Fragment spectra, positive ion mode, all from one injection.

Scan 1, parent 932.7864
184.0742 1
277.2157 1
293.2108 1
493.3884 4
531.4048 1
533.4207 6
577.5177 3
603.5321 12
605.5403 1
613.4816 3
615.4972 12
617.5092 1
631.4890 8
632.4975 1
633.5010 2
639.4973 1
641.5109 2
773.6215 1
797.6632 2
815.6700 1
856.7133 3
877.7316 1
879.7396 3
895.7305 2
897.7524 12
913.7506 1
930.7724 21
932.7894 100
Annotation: Tentative composition C57H106NO8+. (p = 0.65). tR 540 s.
Annotated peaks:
- 277.2157 C18H29O2+
- 293.2108 C18H29O3+
- 493.3884 C30H53O5+
- 533.4207 C33H57O5+
- 577.5177 C37H69O4+
- 603.5321 C39H71O4+
- 615.4972 C39H67O5+
- 856.7133 C54H96O7+•
- 879.7396 C57H99O6+
- 897.7524 C57H101O7+
- 932.7894 C57H106NO8+ precursor

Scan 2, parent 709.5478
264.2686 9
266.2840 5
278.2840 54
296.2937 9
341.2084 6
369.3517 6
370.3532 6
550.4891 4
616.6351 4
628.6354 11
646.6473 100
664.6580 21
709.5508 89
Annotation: Tentative composition C47H74NaO3+. Another ion of the same compound would help confirm this. Some main peaks are unassigned, so the spectrum may be mixed. tR 546 s.

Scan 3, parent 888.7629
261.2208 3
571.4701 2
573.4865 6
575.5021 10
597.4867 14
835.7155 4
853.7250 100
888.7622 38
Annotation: Likely formula C55H98O7 ([M+NH4]+, ion C55H102NO7+). Class: Glycerolipids. (p = 0.99). tR 548 s.
Annotated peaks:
- 573.4865 C37H65O4+
- 575.5021 C37H67O4+
- 853.7250 C55H97O6+
- 888.7622 C55H102NO7+ precursor

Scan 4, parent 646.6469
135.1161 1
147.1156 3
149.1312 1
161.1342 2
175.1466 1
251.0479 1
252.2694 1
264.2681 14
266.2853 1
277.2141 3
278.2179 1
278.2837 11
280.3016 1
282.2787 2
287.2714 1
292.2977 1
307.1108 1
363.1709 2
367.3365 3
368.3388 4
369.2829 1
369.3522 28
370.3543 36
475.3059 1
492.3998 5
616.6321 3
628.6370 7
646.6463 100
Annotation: Tentative composition C43H84NO2+. tR 548 s.

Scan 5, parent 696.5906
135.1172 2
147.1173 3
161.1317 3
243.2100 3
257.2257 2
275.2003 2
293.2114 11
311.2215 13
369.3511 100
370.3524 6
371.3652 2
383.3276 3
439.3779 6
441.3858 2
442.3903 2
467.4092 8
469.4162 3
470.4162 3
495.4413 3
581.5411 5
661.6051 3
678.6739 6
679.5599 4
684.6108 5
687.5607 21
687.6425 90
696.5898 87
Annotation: Likely formula C45H74O4 ([M+NH4]+, ion C45H78NO4+). Class: Steroids and steroid derivatives. This scan alone may not settle the call. (p = 0.85). tR 549 s.
Annotated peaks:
- 293.2114 C18H29O3+
- 311.2215 C18H31O4+
- 369.3511 C27H45+
- 439.3779 C27H51O4+
- 467.4092 C29H55O4+
- 696.5898 C45H78NO4+ precursor

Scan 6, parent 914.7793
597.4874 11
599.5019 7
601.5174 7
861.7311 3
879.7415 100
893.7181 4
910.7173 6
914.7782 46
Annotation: Tentative composition C57H104NO7+. tR 550 s.
Annotated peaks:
- 597.4874 C39H65O4+
- 599.5019 C39H67O4+
- 601.5174 C39H69O4+
- 879.7415 C57H99O6+
- 914.7782 C57H104NO7+ precursor

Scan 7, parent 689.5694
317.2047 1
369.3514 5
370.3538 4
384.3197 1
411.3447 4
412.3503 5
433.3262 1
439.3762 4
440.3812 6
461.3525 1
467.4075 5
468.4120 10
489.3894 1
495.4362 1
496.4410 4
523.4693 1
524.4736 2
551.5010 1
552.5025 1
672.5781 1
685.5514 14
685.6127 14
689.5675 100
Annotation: The ion is C41H78NaO6+. tR 551 s.

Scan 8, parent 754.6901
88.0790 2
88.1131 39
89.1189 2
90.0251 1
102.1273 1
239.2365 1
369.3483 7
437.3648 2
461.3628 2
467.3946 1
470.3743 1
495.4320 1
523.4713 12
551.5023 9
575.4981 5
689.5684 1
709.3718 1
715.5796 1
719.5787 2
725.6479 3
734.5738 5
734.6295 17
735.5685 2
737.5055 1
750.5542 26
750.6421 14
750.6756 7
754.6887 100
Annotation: Tentative composition C46H92NO6+. tR 552 s.

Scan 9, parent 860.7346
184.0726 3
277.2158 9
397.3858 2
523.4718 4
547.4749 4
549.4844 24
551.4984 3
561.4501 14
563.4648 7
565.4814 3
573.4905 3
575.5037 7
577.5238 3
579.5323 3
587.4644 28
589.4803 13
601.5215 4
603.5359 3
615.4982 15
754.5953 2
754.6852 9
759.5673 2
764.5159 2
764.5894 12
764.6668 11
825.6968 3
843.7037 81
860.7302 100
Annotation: Tentative composition C53H98NO7+. tR 552 s.
Annotated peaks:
- 277.2158 C18H29O2+
- 523.4718 C33H63O4+
- 547.4749 C35H63O4+
- 561.4501 C35H61O5+
- 563.4648 C35H63O5+
- 565.4814 C35H65O5+
- 573.4905 C37H65O4+
- 575.5037 C37H67O4+
- 587.4644 C37H63O5+
- 589.4803 C37H65O5+
- 601.5215 C39H69O4+
- 615.4982 C39H67O5+
- 754.6852 C50H90O4+•
- 764.6668 C51H88O4+•
- 825.6968 C53H93O6+
- 843.7037 C53H95O7+
- 860.7302 C53H98NO7+ precursor

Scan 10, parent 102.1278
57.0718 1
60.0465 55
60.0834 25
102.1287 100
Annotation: Tentative composition C6H16N+. tR 553 s.

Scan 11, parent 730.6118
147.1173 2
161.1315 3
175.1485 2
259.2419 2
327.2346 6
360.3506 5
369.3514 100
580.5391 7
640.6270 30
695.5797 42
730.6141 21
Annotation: Likely the lipid CE 22:6;O (C49H76O3, [M+NH4]+). (p = 0.83). tR 554 s.
Annotated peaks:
- 369.3514 C27H45+
- 695.5797 C49H75O2+
- 730.6141 C49H80NO3+ precursor

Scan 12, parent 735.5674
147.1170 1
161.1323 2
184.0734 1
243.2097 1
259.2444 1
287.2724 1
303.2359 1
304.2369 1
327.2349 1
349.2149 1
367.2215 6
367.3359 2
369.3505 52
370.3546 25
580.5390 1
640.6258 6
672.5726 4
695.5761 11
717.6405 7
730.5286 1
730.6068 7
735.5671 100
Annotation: Likely the lipid CE 22:6;O (C49H76O3, [M+Na]+). Another ion of the same compound would help confirm this. (p = 0.79). tR 554 s.

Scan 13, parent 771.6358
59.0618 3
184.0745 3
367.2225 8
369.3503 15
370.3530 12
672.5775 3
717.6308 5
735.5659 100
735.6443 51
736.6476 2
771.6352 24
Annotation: Tentative composition C44H88N2O6P+. This scan alone may not settle the call. tR 555 s.

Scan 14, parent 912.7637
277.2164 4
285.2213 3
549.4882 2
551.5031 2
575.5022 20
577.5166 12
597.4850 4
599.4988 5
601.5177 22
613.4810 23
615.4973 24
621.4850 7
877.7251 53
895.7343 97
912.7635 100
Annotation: Tentative composition C57H102NO7+. tR 555 s.
Annotated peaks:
- 277.2164 C18H29O2+
- 575.5022 C37H67O4+
- 577.5166 C37H69O4+
- 597.4850 C39H65O4+
- 601.5177 C39H69O4+
- 613.4810 C39H65O5+
- 615.4973 C39H67O5+
- 877.7251 C57H97O6+
- 895.7343 C57H99O7+
- 912.7635 C57H102NO7+ precursor

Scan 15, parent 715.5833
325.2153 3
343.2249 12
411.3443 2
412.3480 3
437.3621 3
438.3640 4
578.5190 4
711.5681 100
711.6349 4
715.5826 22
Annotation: The ion is C43H80NaO6+. Another ion of the same compound would help confirm this. Some main peaks are unassigned, so the spectrum may be mixed. tR 557 s.

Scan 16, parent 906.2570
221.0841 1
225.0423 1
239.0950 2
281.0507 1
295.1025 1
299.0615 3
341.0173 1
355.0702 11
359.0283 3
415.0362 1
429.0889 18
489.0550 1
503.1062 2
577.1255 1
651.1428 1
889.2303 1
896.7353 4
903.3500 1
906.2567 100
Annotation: Likely siloxane background ion. This scan alone may not settle the call. (p = 0.93). tR 565 s.

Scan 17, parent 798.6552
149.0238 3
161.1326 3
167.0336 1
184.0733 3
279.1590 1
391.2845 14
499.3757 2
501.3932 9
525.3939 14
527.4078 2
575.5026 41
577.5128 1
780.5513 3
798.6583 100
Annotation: Tentative composition C50H88NO6+. tR 566 s.
Annotated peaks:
- 149.0238 C8H5O3+
- 161.1326 C12H17+
- 391.2845 C24H39O4+
- 501.3932 C32H53O4+
- 525.3939 C34H53O4+
- 527.4078 C34H55O4+
- 575.5026 C37H67O4+
- 798.6583 C50H88NO6+ precursor

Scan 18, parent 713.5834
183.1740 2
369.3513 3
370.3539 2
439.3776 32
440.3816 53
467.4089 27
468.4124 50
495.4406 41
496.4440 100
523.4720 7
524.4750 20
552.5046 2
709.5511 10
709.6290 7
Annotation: Tentative composition C47H78NaO3+. Another ion of the same compound would help confirm this. Some main peaks are unassigned, so the spectrum may be mixed. tR 569 s.

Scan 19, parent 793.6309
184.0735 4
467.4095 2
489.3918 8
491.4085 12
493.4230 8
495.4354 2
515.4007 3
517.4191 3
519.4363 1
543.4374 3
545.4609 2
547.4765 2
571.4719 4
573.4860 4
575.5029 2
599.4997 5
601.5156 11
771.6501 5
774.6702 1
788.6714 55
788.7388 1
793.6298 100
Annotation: Tentative composition C49H86NaO6+. tR 570 s.

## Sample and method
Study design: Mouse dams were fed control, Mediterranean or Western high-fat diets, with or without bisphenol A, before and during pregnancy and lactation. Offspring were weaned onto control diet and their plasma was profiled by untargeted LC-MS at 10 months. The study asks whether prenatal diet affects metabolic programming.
Run type: pooled QC
Title: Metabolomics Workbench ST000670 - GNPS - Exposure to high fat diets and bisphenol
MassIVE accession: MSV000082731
